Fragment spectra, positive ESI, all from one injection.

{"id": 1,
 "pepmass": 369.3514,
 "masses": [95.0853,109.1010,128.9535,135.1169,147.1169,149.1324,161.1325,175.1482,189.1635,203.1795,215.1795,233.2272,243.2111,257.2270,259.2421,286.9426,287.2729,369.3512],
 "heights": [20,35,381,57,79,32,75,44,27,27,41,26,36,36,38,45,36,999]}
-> Tentatively Cholesterol, CC(C)CCCC(C)C1CCC2C3CC=C4CC(O)CCC4(C)C3CCC12C (C27H46O, [M+H-H2O]+). It comes off at 1.0 min.

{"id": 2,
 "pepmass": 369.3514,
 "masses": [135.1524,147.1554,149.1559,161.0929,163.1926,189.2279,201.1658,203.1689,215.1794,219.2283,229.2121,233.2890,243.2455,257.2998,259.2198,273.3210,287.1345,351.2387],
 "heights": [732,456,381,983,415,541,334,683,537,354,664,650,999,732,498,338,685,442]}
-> Ion formula C27H45+; adduct and structure open. A better scan would help confirm this. Much of the strong signal is not assigned to this ion. It comes off at 1.1 min.

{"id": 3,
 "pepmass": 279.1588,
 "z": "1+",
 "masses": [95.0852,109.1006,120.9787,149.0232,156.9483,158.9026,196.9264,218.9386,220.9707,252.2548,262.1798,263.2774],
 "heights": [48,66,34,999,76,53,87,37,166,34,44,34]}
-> Ion C16H23O4+, likely [M+H]+ of C16H22O4; structure open. Likely class: Benzene and substituted derivatives. Confidence 0.95. It comes off at 1.1 min.
Fragment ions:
- 149.0232 C8H5O3+
- 109.1006 C8H13+
- 95.0852 C7H11+
Chance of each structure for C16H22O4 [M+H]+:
- Dibutyl phthalate, CCCCOC(=O)c1ccccc1C(=O)OCCCC (30%)
- Diisobutyl phthalate, CC(C)COC(=O)c1ccccc1C(=O)OCC(C)C (11%)
- MEHP, CCCCC(CC)COC(=O)c1ccccc1C(=O)O (8%)
- Octyl hydrogen phthalate, CCCCCCCCOC(=O)c1ccccc1C(=O)O (5%)
- other (46%)

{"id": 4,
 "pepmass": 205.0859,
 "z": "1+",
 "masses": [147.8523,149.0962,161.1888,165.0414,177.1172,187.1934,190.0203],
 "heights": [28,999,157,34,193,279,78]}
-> Ion formula probably C12H13O3+. A better scan would help confirm this. Confidence 0.59. It comes off at 1.2 min.
Fragment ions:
- 149.0962 C10H13O+

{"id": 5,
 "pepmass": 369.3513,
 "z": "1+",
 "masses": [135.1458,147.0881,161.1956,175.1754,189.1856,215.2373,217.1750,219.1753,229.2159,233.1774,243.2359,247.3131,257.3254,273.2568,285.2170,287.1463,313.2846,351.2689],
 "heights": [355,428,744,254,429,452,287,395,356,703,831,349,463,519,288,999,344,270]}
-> Ion formula C27H45+; adduct and structure open. A better scan would help confirm this. Much of the strong signal is not assigned to this ion. It comes off at 1.3 min.

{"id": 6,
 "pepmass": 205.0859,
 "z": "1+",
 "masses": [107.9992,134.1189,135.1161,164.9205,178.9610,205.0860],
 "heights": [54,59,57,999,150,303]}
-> Reads as inorganic or metal-containing ion. A better scan would help confirm this. Confidence 0.78. It comes off at 1.4 min.

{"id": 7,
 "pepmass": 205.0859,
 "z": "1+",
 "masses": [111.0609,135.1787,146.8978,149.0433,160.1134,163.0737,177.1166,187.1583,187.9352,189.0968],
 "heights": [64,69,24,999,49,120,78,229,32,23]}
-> Reads as siloxane background ion. Confidence 0.95. It comes off at 1.4 min.

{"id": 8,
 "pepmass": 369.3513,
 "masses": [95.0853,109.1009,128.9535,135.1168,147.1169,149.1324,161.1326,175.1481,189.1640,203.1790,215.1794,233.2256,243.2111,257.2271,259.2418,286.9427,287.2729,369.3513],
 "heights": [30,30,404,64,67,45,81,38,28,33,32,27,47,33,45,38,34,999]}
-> Tentatively Cholesterol, CC(C)CCCC(C)C1CCC2C3CC=C4CC(O)CCC4(C)C3CCC12C (C27H46O, [M+H-H2O]+). It comes off at 1.4 min.

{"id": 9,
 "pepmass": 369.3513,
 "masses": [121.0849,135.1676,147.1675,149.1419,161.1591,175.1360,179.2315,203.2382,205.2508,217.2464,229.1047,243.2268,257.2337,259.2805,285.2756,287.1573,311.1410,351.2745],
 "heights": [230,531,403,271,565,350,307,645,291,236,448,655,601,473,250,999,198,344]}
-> Ion formula C27H45+; adduct and structure open. A better scan would help confirm this. Much of the strong signal is not assigned to this ion. It comes off at 1.5 min.

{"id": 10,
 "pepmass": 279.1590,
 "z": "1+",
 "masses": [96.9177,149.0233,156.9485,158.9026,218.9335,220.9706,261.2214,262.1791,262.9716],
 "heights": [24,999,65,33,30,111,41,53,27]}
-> Ion C16H23O4+, likely [M+H]+ of C16H22O4; structure open. Likely class: Benzene and substituted derivatives. Confidence 0.96. It comes off at 1.5 min.
Fragment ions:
- 149.0233 C8H5O3+
Chance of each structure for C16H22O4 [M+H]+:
- Dibutyl phthalate, CCCCOC(=O)c1ccccc1C(=O)OCCCC (30%)
- Diisobutyl phthalate, CC(C)COC(=O)c1ccccc1C(=O)OCC(C)C (11%)
- MEHP, CCCCC(CC)COC(=O)c1ccccc1C(=O)O (8%)
- Octyl hydrogen phthalate, CCCCCCCCOC(=O)c1ccccc1C(=O)O (5%)
- other (46%)

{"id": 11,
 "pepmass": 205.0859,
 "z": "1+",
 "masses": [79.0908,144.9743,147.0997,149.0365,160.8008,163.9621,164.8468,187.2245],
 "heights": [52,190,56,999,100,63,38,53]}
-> Reads as inorganic or metal-containing ion. A better scan would help confirm this. Confidence 0.78. It comes off at 1.6 min.

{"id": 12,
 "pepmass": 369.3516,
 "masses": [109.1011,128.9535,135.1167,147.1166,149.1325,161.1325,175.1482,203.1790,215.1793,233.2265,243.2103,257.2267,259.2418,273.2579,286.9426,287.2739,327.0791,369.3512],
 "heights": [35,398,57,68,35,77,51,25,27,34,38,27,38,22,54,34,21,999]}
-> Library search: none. Formula: undetermined. Low-mass fragments fit 161.1325 C12H17+, 149.1325 C11H17+, 147.1166 C11H15+, 135.1167 C10H15+, 109.1011 C8H13+. It comes off at 1.7 min.

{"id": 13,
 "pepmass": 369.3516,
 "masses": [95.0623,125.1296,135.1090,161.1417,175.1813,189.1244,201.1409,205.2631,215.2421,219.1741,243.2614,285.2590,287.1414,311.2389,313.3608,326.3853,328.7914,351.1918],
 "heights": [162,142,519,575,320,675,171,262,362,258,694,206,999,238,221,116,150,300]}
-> Ion formula probably C27H45+. A better scan would help confirm this. Much of the strong signal is not assigned to this ion. It comes off at 1.7 min.

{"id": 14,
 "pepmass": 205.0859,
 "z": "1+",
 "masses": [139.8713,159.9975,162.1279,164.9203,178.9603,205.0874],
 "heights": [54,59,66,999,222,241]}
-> Reads as inorganic or metal-containing ion. A better scan would help confirm this. Confidence 0.78. It comes off at 1.8 min.

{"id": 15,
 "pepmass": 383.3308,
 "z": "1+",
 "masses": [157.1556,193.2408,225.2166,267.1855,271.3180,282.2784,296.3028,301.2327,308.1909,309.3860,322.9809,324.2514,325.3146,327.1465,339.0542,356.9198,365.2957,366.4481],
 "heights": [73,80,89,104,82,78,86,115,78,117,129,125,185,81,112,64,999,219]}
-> Ion formula probably C27H43O+. A better scan would help confirm this. Much of the strong signal is not assigned to this ion. It comes off at 1.9 min.

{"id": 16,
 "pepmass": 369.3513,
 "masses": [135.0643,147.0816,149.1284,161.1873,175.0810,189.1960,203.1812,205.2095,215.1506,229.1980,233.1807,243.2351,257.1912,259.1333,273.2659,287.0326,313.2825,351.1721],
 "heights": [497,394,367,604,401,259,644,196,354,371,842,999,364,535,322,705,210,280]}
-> Ion formula C27H45+; adduct and structure open. A better scan would help confirm this. Much of the strong signal is not assigned to this ion. It comes off at 1.9 min.

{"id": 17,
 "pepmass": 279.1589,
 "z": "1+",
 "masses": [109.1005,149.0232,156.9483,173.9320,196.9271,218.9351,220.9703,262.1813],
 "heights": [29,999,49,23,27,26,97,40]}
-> Ion C16H23O4+, likely [M+H]+ of C16H22O4; structure open. Likely class: Benzene and substituted derivatives. Confidence 0.96. It comes off at 1.9 min.
Fragment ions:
- 149.0232 C8H5O3+
Chance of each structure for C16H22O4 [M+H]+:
- Dibutyl phthalate, CCCCOC(=O)c1ccccc1C(=O)OCCCC (30%)
- Diisobutyl phthalate, CC(C)COC(=O)c1ccccc1C(=O)OCC(C)C (11%)
- MEHP, CCCCC(CC)COC(=O)c1ccccc1C(=O)O (8%)
- Octyl hydrogen phthalate, CCCCCCCCOC(=O)c1ccccc1C(=O)O (5%)
- other (46%)

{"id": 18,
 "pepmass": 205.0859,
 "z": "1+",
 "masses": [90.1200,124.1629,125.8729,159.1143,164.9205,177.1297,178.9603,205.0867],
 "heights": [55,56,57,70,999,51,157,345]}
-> Reads as inorganic or metal-containing ion. Confidence 0.80. It comes off at 2.0 min.

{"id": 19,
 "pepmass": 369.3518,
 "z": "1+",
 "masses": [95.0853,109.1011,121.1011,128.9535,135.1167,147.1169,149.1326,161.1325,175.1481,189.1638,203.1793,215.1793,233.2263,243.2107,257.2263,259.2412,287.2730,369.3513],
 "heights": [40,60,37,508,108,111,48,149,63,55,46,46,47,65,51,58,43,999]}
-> Tentatively Cholesterol, CC(C)CCCC(C)C1CCC2C3CC=C4CC(O)CCC4(C)C3CCC12C (C27H46O, [M+H-H2O]+). Likely class: Steroids and steroid derivatives. Confidence 0.59. It comes off at 2.1 min.
Fragment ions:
- 369.3513 C27H45+ precursor
- 287.2730 C21H35+
- 259.2412 C19H31+
- 257.2263 C19H29+
- 243.2107 C18H27+
- 233.2263 C17H29+
- 215.1793 C16H23+
- 203.1793 C15H23+
- 189.1638 C14H21+
- 175.1481 C13H19+
- 161.1325 C12H17+
- 149.1326 C11H17+
- 147.1169 C11H15+
- 135.1167 C10H15+
- 121.1011 C9H13+
- 109.1011 C8H13+
- 95.0853 C7H11+
Chance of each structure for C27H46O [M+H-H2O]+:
- Cholesterol, CC(C)CCCC(C)C1CCC2C3CC=C4CC(O)CCC4(C)C3CCC12C (59%)
- other (41%)

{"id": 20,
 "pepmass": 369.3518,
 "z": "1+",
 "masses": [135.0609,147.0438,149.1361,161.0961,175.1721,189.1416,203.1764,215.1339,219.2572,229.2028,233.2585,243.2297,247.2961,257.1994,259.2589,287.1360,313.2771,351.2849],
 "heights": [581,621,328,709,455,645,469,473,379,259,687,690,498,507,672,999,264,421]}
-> Ion formula C27H45+; adduct and structure open. A better scan would help confirm this. Much of the strong signal is not assigned to this ion. It comes off at 2.1 min.

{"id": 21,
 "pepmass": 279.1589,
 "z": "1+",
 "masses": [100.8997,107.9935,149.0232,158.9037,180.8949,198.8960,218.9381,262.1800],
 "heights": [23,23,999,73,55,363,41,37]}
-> Ion C16H23O4+, likely [M+H]+ of C16H22O4; structure open. Likely class: Benzene and substituted derivatives. Confidence 0.70. It comes off at 2.1 min.
Fragment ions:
- 149.0232 C8H5O3+
Chance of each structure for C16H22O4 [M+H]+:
- Octyl hydrogen phthalate, CCCCCCCCOC(=O)c1ccccc1C(=O)O (16%)
- Dibutyl phthalate, CCCCOC(=O)c1ccccc1C(=O)OCCCC (5%)
- Diisobutyl phthalate, CC(C)COC(=O)c1ccccc1C(=O)OCC(C)C (5%)
- other (74%)

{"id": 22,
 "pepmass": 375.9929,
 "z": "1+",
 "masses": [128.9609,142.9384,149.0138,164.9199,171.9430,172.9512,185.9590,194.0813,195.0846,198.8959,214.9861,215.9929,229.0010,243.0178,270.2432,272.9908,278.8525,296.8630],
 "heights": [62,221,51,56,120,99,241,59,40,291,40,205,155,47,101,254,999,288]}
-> Reads as inorganic or metal-containing ion. Confidence 0.65. It comes off at 2.2 min.

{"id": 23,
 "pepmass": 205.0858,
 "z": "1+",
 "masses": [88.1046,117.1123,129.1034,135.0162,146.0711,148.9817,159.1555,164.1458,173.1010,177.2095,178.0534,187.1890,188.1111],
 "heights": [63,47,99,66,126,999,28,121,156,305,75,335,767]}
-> Ion formula probably C12H13O3+. A better scan would help confirm this. Much of the strong signal is not assigned to this ion. It comes off at 2.3 min.

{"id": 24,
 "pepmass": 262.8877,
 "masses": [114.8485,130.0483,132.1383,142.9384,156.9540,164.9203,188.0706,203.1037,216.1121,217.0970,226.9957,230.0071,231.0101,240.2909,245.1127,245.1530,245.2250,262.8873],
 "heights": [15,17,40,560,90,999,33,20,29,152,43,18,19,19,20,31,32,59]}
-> Reads as inorganic or metal-containing ion. Confidence 0.80. It comes off at 2.3 min.

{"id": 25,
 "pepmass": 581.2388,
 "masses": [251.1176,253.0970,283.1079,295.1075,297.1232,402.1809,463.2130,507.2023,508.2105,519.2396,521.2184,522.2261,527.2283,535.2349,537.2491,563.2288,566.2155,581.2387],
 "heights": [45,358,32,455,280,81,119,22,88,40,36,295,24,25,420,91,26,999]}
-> Ion C33H33N4O6+, likely [M+H]+ of C33H32N4O6; structure open. Likely class: Tetrapyrroles and derivatives. Confidence 0.75. It comes off at 2.4 min.
Fragment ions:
- 581.2387 C33H33N4O6+ precursor
- 563.2288 C33H31N4O5+
- 537.2491 C32H33N4O4+
- 535.2349 C32H31N4O4+
- 527.2283 C30H31N4O5+
- 521.2184 C31H29N4O4+
- 519.2396 C32H31N4O3+
- 508.2105 C32H30NO5+
- 507.2023 C30H27N4O4+
- 463.2130 C29H27N4O2+
- 402.1809 C24H24N3O3+
- 297.1232 C17H17N2O3+
- 295.1075 C17H15N2O3+
- 283.1079 C16H15N2O3+
- 253.0970 C15H13N2O2+
- 251.1176 C16H15N2O+

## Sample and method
Organism or sample type: Homo sapiens
MS platform: LTQ Velos ETD
Sample: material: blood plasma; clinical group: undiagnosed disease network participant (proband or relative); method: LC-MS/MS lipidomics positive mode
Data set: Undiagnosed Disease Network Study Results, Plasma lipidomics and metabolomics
